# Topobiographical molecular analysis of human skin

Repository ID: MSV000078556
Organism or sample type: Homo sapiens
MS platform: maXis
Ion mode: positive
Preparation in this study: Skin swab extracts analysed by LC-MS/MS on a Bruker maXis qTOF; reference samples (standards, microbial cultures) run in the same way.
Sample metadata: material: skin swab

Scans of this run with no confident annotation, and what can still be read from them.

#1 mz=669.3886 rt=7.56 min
(123.108, 26)
(124.081, 20)
(151.068, 19)
(155.095, 25)
(161.082, 22)
(175.096, 21)
(177.112, 37)
(207.057, 26)
(221.136, 21)
(243.152, 21)
(248.169, 19)
(265.157, 26)
(277.180, 25)
(283.261, 580) "C18H35O2+"
(284.267, 111)
(303.184, 23)
(306.207, 20)
(313.180, 19)
(321.264, 20)
(329.238, 20)
(371.311, 21)
(383.449, 21)
(383.738, 21)
(465.266, 22)
(545.402, 69) "C28H58NaO8+"
(569.448, 20)
(574.486, 21)
(585.474, 40)
(586.475, 26)
(587.478, 20)
(589.428, 999) "C30H62NaO9+ (SO3 lost)"
(590.431, 381)
(591.431, 101)
(653.483, 118)
(654.484, 77)
(667.485, 22)
Assignment: Tentatively CCCCCCCCCCCCCCOCCOCCOCCOCCOCCOCCOCCOCCOS(=O)(=O)O or a related isomer (C30H62O12S, [M+Na]+). This scan alone may not settle the call. Estimated probability 0.56.
Possible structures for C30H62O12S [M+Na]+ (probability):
- CCCCCCCCCCCCCCOCCOCCOCCOCCOCCOCCOCCOCCOS(=O)(=O)O: 0.56
- other: 0.44

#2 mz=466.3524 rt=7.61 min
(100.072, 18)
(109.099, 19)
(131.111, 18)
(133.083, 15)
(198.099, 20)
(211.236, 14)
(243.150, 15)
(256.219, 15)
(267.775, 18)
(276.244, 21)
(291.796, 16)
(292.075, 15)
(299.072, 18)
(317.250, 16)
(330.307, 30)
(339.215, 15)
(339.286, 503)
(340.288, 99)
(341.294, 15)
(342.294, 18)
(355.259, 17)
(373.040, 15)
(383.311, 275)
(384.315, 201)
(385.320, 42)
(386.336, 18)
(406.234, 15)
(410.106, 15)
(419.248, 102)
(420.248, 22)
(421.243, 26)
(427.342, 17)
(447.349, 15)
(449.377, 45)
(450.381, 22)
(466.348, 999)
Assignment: C25H49NNaO5+; most likely C25H49NO5 as [M+Na]+. No structure assigned. Another ion of the same compound would help confirm this. Estimated probability 0.73.

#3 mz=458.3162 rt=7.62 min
(91.055, 94) "C7H7+"
(107.070, 86) "C4H11O3+"
(115.962, 81)
(117.054, 81) "C5H9O3+"
(121.104, 99)
(137.100, 99)
(145.121, 253) "C8H17O2+"
(151.095, 999) "C6H15O4+"
(152.098, 257)
(175.096, 103) "C8H15O4+"
(185.135, 103) "C11H21S+"
(187.019, 103)
(187.094, 81) "C9H15O4+"
(201.159, 103)
(215.125, 94) "C11H19O4+"
(216.123, 86) "C10H18NO4+"
(231.052, 120) "C6H15O7S+"
(249.162, 86)
(286.247, 86)
(313.267, 154)
(328.290, 94)
(339.328, 99)
(359.288, 86)
(361.328, 742) "C21H45O4+ (H3NO3S lost)"
(362.328, 129) "C20H44NO4+ (CH4O3S lost)"
(378.360, 133)
(397.319, 86)
(421.306, 86)
(423.344, 90)
(425.328, 180)
(438.424, 94)
(441.369, 146)
(443.313, 133)
(443.760, 107)
(455.344, 90)
(458.309, 99) "precursor"
Assignment: Tentative composition C21H48NO7S+. Another ion of the same compound would help confirm this. Estimated probability 0.60.

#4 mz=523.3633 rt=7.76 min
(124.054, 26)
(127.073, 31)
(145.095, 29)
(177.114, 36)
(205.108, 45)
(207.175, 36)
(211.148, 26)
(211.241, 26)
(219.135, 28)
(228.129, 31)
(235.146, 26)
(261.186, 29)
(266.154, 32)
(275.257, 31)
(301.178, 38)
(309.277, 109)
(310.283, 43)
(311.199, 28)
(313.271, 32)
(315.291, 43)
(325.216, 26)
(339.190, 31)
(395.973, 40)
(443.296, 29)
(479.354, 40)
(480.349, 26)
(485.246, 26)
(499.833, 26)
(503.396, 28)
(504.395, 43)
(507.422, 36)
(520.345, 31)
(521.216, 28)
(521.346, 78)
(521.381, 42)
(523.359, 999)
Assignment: Tentative composition C28H52NaO7+. Another ion of the same compound would help confirm this.

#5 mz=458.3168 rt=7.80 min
(95.079, 23)
(107.069, 24)
(111.963, 25)
(123.115, 23)
(133.086, 56) "C6H13O3+"
(149.130, 24)
(151.095, 261) "C6H15O4+"
(152.098, 32)
(174.158, 23)
(175.091, 25)
(177.111, 70) "C8H17O4+"
(179.179, 24)
(199.116, 28)
(203.182, 22)
(205.193, 22)
(217.186, 22)
(221.138, 26)
(233.053, 23)
(258.219, 21)
(311.760, 21)
(314.270, 42) "C18H36NO3+"
(318.193, 24)
(340.220, 23)
(346.656, 21)
(348.717, 28)
(357.207, 23)
(361.330, 999) "C21H45O4+ (H3NO3S lost)"
(362.331, 232)
(363.332, 55)
(369.314, 21)
(378.353, 35)
(407.365, 21)
(440.333, 21)
(441.272, 23)
(455.264, 31)
(456.368, 31)
Assignment: Tentatively 2-[2-(2-pentadecoxyethoxy)ethoxy]ethyl hydrogen sulfate, CCCCCCCCCCCCCCCOCCOCCOCCOS(=O)(=O)O or a related isomer (C21H44O7S, [M+NH4]+). This scan alone may not settle the call. Estimated probability 0.53.
Possible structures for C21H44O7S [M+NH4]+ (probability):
- 2-[2-(2-pentadecoxyethoxy)ethoxy]ethyl hydrogen sulfate, CCCCCCCCCCCCCCCOCCOCCOCCOS(=O)(=O)O: 0.53
- other: 0.47

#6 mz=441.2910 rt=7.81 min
(109.098, 45)
(117.085, 40)
(119.083, 55)
(127.111, 44) "C8H15O+"
(127.148, 40)
(133.085, 253) "C6H13O3+"
(141.165, 77) "C10H21+"
(142.084, 42)
(149.130, 40)
(151.096, 639) "C6H15O4+"
(155.097, 97)
(160.124, 44)
(173.155, 47) "C10H21O2+"
(175.136, 73)
(177.112, 77) "C8H17O4+"
(188.093, 47)
(189.161, 40)
(192.148, 42)
(203.171, 40)
(207.098, 38)
(211.242, 53) "C15H31+"
(221.138, 59) "C10H21O5+"
(227.184, 49) "C14H27S+"
(255.264, 45) "C17H35O+"
(265.247, 40)
(290.731, 53)
(299.296, 150) "C19H39O2+"
(300.745, 40)
(319.201, 38)
(361.266, 40)
(361.330, 999) "C21H45O4+ (SO3 lost)"
(362.334, 210)
(371.238, 44)
(399.312, 55)
(402.305, 38)
(439.320, 69)
Assignment: Tentatively 2-[2-(2-pentadecoxyethoxy)ethoxy]ethyl hydrogen sulfate, CCCCCCCCCCCCCCCOCCOCCOCCOS(=O)(=O)O or a related isomer (C21H44O7S, [M+H]+). Estimated probability 0.57.
Possible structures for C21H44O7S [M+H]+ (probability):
- 2-[2-(2-pentadecoxyethoxy)ethoxy]ethyl hydrogen sulfate, CCCCCCCCCCCCCCCOCCOCCOCCOS(=O)(=O)O: 0.57
- other: 0.43

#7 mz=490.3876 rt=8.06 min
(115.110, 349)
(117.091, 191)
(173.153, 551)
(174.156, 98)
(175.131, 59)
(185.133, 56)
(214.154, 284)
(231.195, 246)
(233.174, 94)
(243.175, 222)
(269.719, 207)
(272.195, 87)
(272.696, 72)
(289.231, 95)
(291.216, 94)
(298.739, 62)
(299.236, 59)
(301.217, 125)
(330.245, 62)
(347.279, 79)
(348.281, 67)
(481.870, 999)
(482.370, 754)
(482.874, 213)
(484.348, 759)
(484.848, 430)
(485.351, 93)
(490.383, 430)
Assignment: Tentative composition C30H52NO4+. This scan alone may not settle the call. Much of the strong signal is not assigned to this ion.

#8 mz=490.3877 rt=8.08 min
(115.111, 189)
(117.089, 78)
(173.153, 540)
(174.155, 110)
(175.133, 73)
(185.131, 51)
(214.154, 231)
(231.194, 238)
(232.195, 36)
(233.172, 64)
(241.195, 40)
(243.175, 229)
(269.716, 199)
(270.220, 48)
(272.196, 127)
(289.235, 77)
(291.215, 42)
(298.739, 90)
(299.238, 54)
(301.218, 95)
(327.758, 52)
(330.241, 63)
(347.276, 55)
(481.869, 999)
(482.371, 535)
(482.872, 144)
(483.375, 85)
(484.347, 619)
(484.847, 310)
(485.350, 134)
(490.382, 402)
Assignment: Tentative composition C30H52NO4+. This scan alone may not settle the call. Much of the strong signal is not assigned to this ion.

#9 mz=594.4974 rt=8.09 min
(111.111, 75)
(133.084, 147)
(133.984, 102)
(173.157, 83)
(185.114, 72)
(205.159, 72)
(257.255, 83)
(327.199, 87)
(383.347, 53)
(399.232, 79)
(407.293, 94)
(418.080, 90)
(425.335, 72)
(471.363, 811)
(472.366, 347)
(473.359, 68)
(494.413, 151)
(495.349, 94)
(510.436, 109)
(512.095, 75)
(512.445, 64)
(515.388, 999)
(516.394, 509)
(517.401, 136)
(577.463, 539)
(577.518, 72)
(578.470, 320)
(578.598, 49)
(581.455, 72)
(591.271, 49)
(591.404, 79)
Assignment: Tentative composition C32H68NO8+. This scan alone may not settle the call.

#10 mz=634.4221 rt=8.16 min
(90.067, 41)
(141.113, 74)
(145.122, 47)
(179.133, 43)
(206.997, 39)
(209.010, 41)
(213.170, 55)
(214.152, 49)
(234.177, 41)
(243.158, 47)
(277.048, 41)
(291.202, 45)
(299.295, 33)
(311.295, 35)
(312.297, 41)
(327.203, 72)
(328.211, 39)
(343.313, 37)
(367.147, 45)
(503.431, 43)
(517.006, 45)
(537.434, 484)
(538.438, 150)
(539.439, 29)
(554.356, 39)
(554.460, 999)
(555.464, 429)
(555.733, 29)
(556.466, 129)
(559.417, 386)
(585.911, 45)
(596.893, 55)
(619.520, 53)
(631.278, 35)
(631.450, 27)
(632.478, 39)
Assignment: C29H64NO11S+; most likely C29H60O11S as [M+NH4]+. No structure assigned.

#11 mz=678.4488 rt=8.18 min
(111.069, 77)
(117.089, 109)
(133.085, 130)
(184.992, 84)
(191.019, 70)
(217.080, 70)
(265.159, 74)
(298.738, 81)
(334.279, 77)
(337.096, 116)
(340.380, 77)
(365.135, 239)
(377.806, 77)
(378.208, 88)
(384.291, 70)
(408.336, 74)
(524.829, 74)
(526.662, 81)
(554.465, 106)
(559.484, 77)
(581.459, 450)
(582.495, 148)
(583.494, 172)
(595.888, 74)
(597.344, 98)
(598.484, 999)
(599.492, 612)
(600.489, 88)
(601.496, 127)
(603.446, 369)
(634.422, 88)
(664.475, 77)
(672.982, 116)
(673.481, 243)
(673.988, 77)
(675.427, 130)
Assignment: Tentative composition C31H68NO12S+. Another ion of the same compound would help confirm this.

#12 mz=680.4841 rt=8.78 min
(107.047, 80) "C7H7O+"
(116.080, 73)
(121.098, 73)
(124.083, 69)
(145.120, 80)
(181.156, 84) "C12H21O+"
(239.126, 73)
(241.196, 73) "C18H25+"
(251.048, 106)
(258.177, 73)
(308.253, 73)
(327.080, 310)
(328.083, 124)
(337.108, 135)
(348.127, 73)
(365.132, 514)
(383.141, 601) "C22H24O4P+"
(383.286, 84)
(384.144, 182)
(407.164, 95)
(416.310, 84)
(423.341, 73)
(439.203, 324) "C26H32O4P+"
(440.212, 361)
(481.382, 102)
(495.260, 394) "C30H40O4P+"
(523.805, 84)
(532.885, 73)
(607.389, 157) "C38H56O4P+ (C4H11N lost)"
(608.398, 77)
(611.409, 73)
(659.562, 91)
(663.452, 999) "C42H64O4P+ (NH3 lost)"
(664.455, 529)
(665.462, 157)
(668.662, 73)
Assignment: Likely Tris(2,4-di-tert-butylphenyl)phosphate, CC(C)(C)c1ccc(OP(=O)(Oc2ccc(C(C)(C)C)cc2C(C)(C)C)Oc2ccc(C(C)(C)C)cc2C(C)(C)C)c(C(C)(C)C)c1 (C42H63O4P, [M+NH4]+). Estimated probability 0.81.
Possible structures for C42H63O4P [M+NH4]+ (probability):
- Tris(2,4-di-tert-butylphenyl)phosphate, CC(C)(C)c1ccc(OP(=O)(Oc2ccc(C(C)(C)C)cc2C(C)(C)C)Oc2ccc(C(C)(C)C)cc2C(C)(C)C)c(C(C)(C)C)c1: 0.81
- other: 0.19
